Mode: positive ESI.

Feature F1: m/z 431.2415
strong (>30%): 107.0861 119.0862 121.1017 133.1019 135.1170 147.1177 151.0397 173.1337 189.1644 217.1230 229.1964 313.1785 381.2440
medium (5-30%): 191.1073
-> Likely formula C23H36O6 ([M+Na]+, ion C23H36NaO6+). Another ion of the same compound would help confirm this. (p = 0.88). It comes off at 274 s.
Annotated peaks: 313.1785 C18H26NaO3+ loss of C5H10O3; 229.1964 C17H25+; 217.1230 C14H17O2+; 191.1073 C12H15O2+; 189.1644 C14H21+; 173.1337 C13H17+; 151.0397 C8H7O3+; 147.1177 C11H15+; 135.1170 C10H15+; 133.1019 C10H13+; 121.1017 C9H13+; 119.0862 C9H11+; 107.0861 C8H11+

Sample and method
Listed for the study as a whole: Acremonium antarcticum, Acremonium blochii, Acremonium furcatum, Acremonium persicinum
MS platform: impact HD
Preparation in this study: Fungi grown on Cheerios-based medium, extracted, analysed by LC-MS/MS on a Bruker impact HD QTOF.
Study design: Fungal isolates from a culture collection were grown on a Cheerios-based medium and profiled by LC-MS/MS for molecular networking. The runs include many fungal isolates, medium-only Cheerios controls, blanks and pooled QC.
Method: LC-MS/MS, Bruker impact HD
Medium: Cheerios-based medium
Data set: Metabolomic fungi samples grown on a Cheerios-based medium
Keywords: Metabolomic, fungi, Microbes, Cheerios
Accession: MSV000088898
